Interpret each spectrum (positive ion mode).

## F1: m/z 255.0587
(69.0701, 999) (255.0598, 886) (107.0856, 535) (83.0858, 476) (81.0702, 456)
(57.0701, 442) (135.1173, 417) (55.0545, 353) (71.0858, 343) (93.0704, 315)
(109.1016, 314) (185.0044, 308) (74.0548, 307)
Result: Tentatively CC(NC(=O)C(=O)NC(C)C(=O)O)C(=O)O (C8H12N2O6, [M+Na]+). Another ion of the same compound would help confirm this. The spectrum may be mixed. Eluted at 4.6 min. CE 35.
Assigned peaks: m/z 55.0545 C4H7+; m/z 57.0701 C4H9+; m/z 69.0701 C5H9+; m/z 71.0858 C5H11+; m/z 81.0702 C6H9+; m/z 83.0858 C6H11+; m/z 93.0704 C7H9+; m/z 255.0598 C8H12N2NaO6+ precursor

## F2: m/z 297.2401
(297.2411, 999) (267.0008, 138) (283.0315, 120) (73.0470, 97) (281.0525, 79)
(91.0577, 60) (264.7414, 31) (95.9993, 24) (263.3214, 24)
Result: Ion formula C16H34NaO3+; adduct and structure open. Another ion of the same compound would help confirm this. Eluted at 4.6 min. CE 35.

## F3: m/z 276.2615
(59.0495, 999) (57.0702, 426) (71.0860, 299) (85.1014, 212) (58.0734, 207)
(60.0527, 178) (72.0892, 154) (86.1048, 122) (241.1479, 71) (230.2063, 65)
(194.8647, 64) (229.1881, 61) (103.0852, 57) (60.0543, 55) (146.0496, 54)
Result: C16H35O3+; most likely C16H34O3 as [M+H]+. No structure assigned. What was isolated is the M+1 isotope of that ion. Eluted at 4.6 min. CE 35.

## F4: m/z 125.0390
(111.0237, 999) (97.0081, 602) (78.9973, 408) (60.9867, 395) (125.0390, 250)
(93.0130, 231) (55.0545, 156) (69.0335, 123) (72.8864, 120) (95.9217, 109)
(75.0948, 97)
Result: Reads as aluminium adduct ion (AlC2H10O4+). Eluted at 4.6 min. CE 35.

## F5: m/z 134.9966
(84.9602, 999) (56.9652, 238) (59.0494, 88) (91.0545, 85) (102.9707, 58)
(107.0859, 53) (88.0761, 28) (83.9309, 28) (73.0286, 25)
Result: Likely inorganic or metal-containing ion. The spectrum may be mixed. Eluted at 4.6 min. CE 35.

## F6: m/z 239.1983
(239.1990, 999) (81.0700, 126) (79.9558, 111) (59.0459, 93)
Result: Ion formula C13H28NaO2+; adduct and structure open. Another ion of the same compound would help confirm this. Eluted at 4.7 min. CE 35.

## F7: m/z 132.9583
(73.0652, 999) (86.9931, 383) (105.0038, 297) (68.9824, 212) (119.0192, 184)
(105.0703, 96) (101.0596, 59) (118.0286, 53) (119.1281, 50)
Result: Not annotated. The spectrum may be mixed. Eluted at 4.7 min. CE 35.

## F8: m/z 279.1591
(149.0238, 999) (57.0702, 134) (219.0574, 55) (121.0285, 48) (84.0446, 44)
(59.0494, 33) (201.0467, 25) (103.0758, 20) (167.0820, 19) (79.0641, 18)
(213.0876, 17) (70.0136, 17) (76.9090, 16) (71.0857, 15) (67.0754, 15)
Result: Likely Dibutyl phthalate, CCCCOC(=O)c1ccccc1C(=O)OCCCC or a close isomer (C16H22O4, [M+H]+). Class: Benzene and substituted derivatives. Eluted at 4.7 min. CE 35.
Candidates for C16H22O4 [M+H]+, with the chance of each: Dibutyl phthalate, CCCCOC(=O)c1ccccc1C(=O)OCCCC (0.81); Diisobutyl phthalate, CC(C)COC(=O)c1ccccc1C(=O)OCC(C)C (0.06); other (0.13)
Assigned peaks: m/z 57.0702 C4H9+; m/z 121.0285 C7H5O2+; m/z 149.0238 C8H5O3+

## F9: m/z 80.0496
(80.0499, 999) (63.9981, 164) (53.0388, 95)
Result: Best ion formula, uncertain: C5H6N+. Eluted at 4.7 min. CE 35.

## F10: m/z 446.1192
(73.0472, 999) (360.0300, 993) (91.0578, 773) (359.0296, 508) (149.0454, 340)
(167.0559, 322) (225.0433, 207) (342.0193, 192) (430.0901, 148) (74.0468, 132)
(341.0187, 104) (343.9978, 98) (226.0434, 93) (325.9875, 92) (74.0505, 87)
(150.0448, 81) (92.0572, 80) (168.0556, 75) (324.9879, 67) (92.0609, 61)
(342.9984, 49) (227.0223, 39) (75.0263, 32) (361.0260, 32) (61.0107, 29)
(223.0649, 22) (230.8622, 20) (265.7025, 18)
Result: Likely siloxane background ion. Eluted at 4.7 min. CE 35.

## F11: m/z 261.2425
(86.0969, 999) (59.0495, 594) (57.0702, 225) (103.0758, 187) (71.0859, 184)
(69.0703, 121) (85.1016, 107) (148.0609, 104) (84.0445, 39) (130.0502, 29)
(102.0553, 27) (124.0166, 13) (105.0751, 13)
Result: Fragments with one fitting formula: 103.0758 C5H11O2+, 85.1016 C6H13+, 71.0859 C5H11+, 59.0495 C3H7O+, 57.0702 C4H9+. Eluted at 4.7 min. CE 35.

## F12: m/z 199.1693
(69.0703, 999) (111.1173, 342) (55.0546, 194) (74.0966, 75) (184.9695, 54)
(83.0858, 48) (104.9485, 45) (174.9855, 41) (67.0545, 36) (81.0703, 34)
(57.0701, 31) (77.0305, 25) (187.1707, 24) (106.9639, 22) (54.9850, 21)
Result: C12H23O2+; most likely C12H22O2 as [M+H]+. No structure assigned. Eluted at 4.7 min. CE 35.
Assigned peaks: m/z 55.0546 C4H7+; m/z 69.0703 C5H9+; m/z 83.0858 C6H11+; m/z 111.1173 C8H15+ loss of C4H8O2

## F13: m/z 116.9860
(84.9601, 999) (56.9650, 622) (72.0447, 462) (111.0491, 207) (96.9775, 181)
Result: Likely inorganic or metal-containing ion. Eluted at 4.7 min. CE 35.

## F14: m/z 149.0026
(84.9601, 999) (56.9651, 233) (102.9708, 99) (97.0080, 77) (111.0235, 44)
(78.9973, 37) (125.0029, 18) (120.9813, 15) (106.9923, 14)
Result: Reads as calcium adduct ion (CaC5H5N2O+). Eluted at 4.7 min. CE 35.

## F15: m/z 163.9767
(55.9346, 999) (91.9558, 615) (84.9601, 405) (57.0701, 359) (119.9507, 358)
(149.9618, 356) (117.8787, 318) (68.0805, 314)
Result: Likely inorganic or metal-containing ion. Eluted at 4.7 min. CE 35.

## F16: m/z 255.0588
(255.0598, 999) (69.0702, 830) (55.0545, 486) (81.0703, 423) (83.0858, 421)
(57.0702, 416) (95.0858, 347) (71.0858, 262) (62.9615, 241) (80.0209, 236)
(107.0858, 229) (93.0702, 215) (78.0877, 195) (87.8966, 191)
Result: Tentatively CC(NC(=O)C(=O)NC(C)C(=O)O)C(=O)O (C8H12N2O6, [M+Na]+). Another ion of the same compound would help confirm this. Eluted at 4.7 min. CE 35.
Assigned peaks: m/z 55.0545 C4H7+; m/z 57.0702 C4H9+; m/z 69.0702 C5H9+; m/z 71.0858 C5H11+; m/z 81.0703 C6H9+; m/z 83.0858 C6H11+; m/z 93.0702 C7H9+; m/z 95.0858 C7H11+; m/z 255.0598 C8H12N2NaO6+ precursor

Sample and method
Source: Vibrio cholerae
Instrument: Thermo Fusion Orbitrap
Sample metadata: strain: N16961 background; method: rp pos; material: bacterial cells; factor: mutanat; sample source: Bacterial origin
Dataset: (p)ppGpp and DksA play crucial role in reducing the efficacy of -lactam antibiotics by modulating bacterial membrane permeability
